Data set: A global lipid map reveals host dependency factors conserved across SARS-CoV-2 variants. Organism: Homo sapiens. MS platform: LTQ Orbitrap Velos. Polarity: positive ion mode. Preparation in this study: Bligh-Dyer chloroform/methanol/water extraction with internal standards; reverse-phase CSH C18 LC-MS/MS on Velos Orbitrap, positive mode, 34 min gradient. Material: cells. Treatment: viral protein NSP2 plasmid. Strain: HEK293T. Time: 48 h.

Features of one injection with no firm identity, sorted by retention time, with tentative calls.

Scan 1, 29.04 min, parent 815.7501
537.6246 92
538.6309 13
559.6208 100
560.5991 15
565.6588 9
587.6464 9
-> Tentative composition C51H100NaO5+. This ion alone may not settle the call.

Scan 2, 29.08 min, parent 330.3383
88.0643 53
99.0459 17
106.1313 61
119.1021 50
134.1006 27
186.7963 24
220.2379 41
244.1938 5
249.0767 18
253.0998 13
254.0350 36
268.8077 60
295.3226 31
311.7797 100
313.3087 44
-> Tentative composition C20H44NO2+. Much of the strong signal is not assigned to this ion.

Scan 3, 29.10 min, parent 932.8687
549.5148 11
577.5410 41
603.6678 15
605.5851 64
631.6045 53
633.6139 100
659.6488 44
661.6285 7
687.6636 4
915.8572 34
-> Tentative composition C59H114NO6+.

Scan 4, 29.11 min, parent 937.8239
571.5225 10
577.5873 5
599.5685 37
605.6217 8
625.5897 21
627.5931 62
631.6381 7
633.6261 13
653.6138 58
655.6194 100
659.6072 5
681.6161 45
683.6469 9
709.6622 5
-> Ion formula C59H110NaO6+; adduct and structure open. A better scan would help confirm this.

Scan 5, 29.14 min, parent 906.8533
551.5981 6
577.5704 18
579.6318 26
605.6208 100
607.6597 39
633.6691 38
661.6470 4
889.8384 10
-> Ion formula C57H112NO6+; adduct and structure open. A better scan would help confirm this.

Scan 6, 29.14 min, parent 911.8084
95.0879 1
577.5220 3
579.5378 3
599.5041 3 C37H68NaO4+
601.5197 2 C37H70NaO4+
605.5533 12
606.5566 3
607.5691 6
608.5720 2
627.5354 13 C39H72NaO4+
628.5388 3
629.5510 5 C39H74NaO4+
630.5540 1
633.5848 6
634.5879 2
655.5667 5 C41H76NaO4+
656.5711 1
911.8083 100 precursor
-> Likely formula C57H108O6 ([M+Na]+, ion C57H108NaO6+). Likely class: Glycerolipids.

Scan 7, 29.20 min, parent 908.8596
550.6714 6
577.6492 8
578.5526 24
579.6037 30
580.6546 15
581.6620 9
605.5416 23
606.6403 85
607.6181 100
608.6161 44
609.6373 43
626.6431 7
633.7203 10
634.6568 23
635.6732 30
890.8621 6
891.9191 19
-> Tentative composition C57H112NO6+. What was isolated is the M+2 isotope of that ion.

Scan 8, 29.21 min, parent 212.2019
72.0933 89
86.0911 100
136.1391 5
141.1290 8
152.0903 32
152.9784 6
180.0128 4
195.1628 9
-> Tentative composition C13H26NO+. Much of the strong signal is not assigned to this ion.

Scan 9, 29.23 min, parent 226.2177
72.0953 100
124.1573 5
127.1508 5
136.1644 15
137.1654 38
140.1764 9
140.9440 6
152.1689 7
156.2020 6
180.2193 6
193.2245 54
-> Tentative composition C14H28NO+. A better scan would help confirm this. Much of the strong signal is not assigned to this ion.

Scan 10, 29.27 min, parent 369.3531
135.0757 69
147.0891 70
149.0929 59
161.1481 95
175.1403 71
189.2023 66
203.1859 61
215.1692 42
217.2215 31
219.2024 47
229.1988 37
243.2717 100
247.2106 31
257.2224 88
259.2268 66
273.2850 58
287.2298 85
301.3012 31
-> Ion formula C27H45+; adduct and structure open. A better scan would help confirm this. Much of the strong signal is not assigned to this ion.

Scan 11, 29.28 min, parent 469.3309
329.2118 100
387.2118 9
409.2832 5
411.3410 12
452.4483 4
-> Tentative composition C28H46NaO4+.

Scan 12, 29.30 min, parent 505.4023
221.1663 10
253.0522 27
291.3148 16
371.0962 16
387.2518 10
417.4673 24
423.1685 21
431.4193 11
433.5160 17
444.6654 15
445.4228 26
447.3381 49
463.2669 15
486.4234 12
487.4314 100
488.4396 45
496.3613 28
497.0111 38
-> Tentative composition C30H53N2O4+. A better scan would help confirm this. Much of the strong signal is not assigned to this ion.

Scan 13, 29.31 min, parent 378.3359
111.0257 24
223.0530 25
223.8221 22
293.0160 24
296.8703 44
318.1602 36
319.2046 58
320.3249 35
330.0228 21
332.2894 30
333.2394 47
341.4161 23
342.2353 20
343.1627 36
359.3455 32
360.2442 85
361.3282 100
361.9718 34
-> Ion formula C22H45NNaO2+; adduct and structure open. This ion alone may not settle the call. Much of the strong signal is not assigned to this ion.

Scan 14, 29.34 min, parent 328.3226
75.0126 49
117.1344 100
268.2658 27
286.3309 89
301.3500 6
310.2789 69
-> Tentative composition C20H42NO2+. Much of the strong signal is not assigned to this ion.

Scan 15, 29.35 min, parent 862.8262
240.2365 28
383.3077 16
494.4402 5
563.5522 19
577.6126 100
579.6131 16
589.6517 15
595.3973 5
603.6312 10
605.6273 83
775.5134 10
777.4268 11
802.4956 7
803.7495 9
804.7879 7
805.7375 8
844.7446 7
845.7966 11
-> Tentative composition C55H108NO5+.

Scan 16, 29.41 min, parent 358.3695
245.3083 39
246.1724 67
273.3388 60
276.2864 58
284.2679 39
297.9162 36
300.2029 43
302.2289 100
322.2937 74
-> Tentative composition C22H48NO2+. Much of the strong signal is not assigned to this ion.

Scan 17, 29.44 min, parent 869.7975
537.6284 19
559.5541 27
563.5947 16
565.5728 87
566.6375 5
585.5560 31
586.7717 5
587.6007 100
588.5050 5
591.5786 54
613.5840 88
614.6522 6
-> Tentative composition C55H106NaO5+. This ion alone may not settle the call.

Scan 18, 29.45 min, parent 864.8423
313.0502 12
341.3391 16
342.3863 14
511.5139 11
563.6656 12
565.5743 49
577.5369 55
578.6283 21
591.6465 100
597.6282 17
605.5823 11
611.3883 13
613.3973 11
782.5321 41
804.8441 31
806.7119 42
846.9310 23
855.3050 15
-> Tentative composition C55H110NO5+.

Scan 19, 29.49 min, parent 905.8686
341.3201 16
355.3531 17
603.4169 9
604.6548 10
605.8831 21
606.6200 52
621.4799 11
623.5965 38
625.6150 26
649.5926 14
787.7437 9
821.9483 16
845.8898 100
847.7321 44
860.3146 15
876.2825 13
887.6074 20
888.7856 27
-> Tentative composition C57H113N2O5+. This ion alone may not settle the call.

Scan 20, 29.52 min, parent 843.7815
537.5618 32 C36H73O2+
538.5615 8
559.5464 32
560.5406 7
565.5781 92
566.6690 23
587.5778 100
588.5754 21
-> Tentative composition C53H104NaO5+. This ion alone may not settle the call.

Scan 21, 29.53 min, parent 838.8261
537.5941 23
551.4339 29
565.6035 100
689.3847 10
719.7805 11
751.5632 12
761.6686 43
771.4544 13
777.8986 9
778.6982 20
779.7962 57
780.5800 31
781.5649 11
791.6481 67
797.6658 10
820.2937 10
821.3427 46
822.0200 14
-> Tentative composition C53H108NO5+. A better scan would help confirm this.

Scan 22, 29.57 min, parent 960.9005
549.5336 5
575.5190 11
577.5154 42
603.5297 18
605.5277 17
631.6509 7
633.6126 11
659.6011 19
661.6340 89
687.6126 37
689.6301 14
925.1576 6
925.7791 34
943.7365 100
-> Ion formula C61H118NO6+; adduct and structure open.

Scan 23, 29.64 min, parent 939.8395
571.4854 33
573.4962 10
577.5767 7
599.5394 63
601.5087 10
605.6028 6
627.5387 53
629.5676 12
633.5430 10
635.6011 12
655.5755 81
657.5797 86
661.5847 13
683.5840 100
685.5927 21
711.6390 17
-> Tentative composition C59H112NaO6+. A better scan would help confirm this.

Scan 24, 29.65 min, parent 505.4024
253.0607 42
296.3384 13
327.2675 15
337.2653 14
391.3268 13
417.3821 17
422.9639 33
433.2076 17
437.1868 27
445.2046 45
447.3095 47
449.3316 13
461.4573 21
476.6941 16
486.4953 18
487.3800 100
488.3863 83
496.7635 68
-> Tentative composition C30H53N2O4+. A better scan would help confirm this. Much of the strong signal is not assigned to this ion.

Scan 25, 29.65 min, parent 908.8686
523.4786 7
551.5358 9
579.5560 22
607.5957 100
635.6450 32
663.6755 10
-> Ion formula C57H114NO6+; adduct and structure open.
